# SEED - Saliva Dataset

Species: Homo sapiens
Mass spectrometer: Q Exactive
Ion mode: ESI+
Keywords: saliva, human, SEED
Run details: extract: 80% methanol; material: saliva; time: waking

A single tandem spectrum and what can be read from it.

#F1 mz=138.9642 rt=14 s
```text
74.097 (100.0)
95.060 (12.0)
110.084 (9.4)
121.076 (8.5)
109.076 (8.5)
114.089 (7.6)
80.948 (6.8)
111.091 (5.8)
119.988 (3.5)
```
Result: Not annotated.
